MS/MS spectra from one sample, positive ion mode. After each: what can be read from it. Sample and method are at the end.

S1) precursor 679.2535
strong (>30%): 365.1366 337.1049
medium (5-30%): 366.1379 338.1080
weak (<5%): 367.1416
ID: Ranked ion formulas (unconfirmed): C40H39O10+ (score 0.18, explains 96%). Elutes at 7.1 min.

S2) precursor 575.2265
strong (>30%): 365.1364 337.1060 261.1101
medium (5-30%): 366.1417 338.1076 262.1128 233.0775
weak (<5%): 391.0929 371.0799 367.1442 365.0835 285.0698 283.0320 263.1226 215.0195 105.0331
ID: C31H36NaO9+; most likely C31H36O9 as [M+Na]+. No structure assigned. (p = 0.80). Elutes at 4.6 min.

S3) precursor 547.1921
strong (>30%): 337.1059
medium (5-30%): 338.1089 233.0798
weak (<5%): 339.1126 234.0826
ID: Ranked ion formulas (unconfirmed): C26H31N2O11+ (score 0.11, explains 100%). Elutes at 5.1 min.

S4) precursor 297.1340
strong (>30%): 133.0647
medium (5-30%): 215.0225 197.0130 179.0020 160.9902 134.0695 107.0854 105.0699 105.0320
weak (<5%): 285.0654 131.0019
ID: Fragments: 133.0647 C9H9O+, 105.0699 C8H9+, 105.0320 C7H5O+. Tentative composition C15H21O6+. (p = 0.54). Elutes at 5.5 min.

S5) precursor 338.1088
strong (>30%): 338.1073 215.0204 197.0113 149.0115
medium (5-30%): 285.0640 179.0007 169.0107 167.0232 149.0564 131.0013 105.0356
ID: Tentative composition C18H18NaO5+. What was isolated is the M+1 isotope of that ion. Elutes at 5.2 min.

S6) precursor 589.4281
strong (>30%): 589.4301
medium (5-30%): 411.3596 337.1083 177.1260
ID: C30H62NaO9+; most likely C30H62O9 as [M+Na]+. No structure assigned. This ion alone may not settle the call. (p = 0.89). Elutes at 8.0 min.

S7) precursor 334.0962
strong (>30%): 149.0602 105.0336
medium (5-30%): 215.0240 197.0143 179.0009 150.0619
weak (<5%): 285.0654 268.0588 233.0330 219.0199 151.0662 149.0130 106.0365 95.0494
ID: Ranked ion formulas (unconfirmed): C15H17N3O4P+ (score 0.10, explains 100%). Elutes at 7.1 min.

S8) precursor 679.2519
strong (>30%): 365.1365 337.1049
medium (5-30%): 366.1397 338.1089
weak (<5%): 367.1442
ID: C38H40NaO10+; most likely C19H20O5 as [2M+Na]+. No structure assigned. This ion alone may not settle the call. (p = 0.79). Elutes at 6.5 min.

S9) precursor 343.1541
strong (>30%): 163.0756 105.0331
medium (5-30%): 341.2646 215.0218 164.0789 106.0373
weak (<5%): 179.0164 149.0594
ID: [M+H]+ of C20H22O5; best candidate, uncertain: Di(propylene glycol) dibenzoate, CC(COCC(C)OC(=O)c1ccccc1)OC(=O)c1ccccc1. (p = 0.60). Elutes at 7.4 min.
Ranked candidates for C20H22O5 [M+H]+: 0.60 Di(propylene glycol) dibenzoate, CC(COCC(C)OC(=O)c1ccccc1)OC(=O)c1ccccc1 | 0.11 2-(2-benzoyloxypropoxy)propyl benzoate, CC(COC(=O)c1ccccc1)OCC(C)OC(=O)c1ccccc1 | 0.10 3-(3-benzoyloxypropoxy)propyl benzoate, O=C(OCCCOCCCOC(=O)c1ccccc1)c1ccccc1 | 0.09 2-(1-benzoyloxypropan-2-yloxy)propyl benzoate, CC(COC(=O)c1ccccc1)OC(C)COC(=O)c1ccccc1 | 0.10 none of these

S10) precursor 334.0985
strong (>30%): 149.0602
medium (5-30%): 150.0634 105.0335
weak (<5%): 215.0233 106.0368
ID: Unknown. Elutes at 4.9 min.

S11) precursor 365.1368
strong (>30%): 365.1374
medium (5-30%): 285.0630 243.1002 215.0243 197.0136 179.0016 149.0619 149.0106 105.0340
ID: Tentative composition C20H22NaO5+. This scan alone may not settle the call. Elutes at 4.7 min.

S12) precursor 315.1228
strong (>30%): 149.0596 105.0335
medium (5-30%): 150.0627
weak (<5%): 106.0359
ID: Main product ions: 149.0596 C9H9O2+, 105.0335 C7H5O+. Likely Diethylene glycol dibenzoate, O=C(OCCOCCOC(=O)c1ccccc1)c1ccccc1 or a close isomer (C18H18O5, [M+H]+). (p = 0.89). Elutes at 8.2 min.
Ranked candidates for C18H18O5 [M+H]+: 0.42 Diethylene glycol dibenzoate, O=C(OCCOCCOC(=O)c1ccccc1)c1ccccc1 | 0.58 none of these

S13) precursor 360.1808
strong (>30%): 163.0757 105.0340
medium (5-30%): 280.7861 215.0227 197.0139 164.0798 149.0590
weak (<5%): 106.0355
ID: Main product ions: 163.0757 C10H11O2+, 149.0590 C9H9O2+, 105.0340 C7H5O+. [M+NH4]+ of C20H22O5; best candidate, uncertain: Di(propylene glycol) dibenzoate, CC(COCC(C)OC(=O)c1ccccc1)OC(=O)c1ccccc1. (p = 0.62). Elutes at 5.4 min.
Ranked candidates for C20H22O5 [M+NH4]+: 0.62 Di(propylene glycol) dibenzoate, CC(COCC(C)OC(=O)c1ccccc1)OC(=O)c1ccccc1 | 0.14 2-(2-benzoyloxypropoxy)propyl benzoate, CC(COC(=O)c1ccccc1)OCC(C)OC(=O)c1ccccc1 | 0.06 2-(1-benzoyloxypropan-2-yloxy)propyl benzoate, CC(COC(=O)c1ccccc1)OC(C)COC(=O)c1ccccc1 | 0.04 3-(3-benzoyloxypropoxy)propyl benzoate, O=C(OCCCOCCCOC(=O)c1ccccc1)c1ccccc1 | 0.14 none of these

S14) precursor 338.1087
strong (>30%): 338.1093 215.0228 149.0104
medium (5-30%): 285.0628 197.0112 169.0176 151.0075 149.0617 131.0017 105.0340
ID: Tentative composition C18H18NaO5+. What was isolated is the M+1 isotope of that ion. Elutes at 4.7 min.

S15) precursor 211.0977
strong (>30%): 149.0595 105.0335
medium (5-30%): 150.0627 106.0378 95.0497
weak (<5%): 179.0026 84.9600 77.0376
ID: Main product ions: 149.0595 C9H9O2+, 105.0335 C7H5O+. [M+H]+ of C11H14O4, probably 2-(2-Hydroxyethoxy)ethyl benzoate, O=C(OCCOCCO)c1ccccc1. Likely class: Benzene and substituted derivatives. (p = 0.75). Elutes at 5.3 min.
Ranked candidates for C11H14O4 [M+H]+: 0.75 2-(2-Hydroxyethoxy)ethyl benzoate, O=C(OCCOCCO)c1ccccc1 | 0.25 none of these

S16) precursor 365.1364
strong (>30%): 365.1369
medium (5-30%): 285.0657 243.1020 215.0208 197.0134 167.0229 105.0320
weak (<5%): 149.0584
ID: Tentative composition C20H22NaO5+. This scan alone may not settle the call. Elutes at 5.2 min.

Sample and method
Mass spectrometer: maXis
Run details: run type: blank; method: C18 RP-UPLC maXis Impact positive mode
Tags: SEED, untargeted metabolomics, skin, fecal, oral
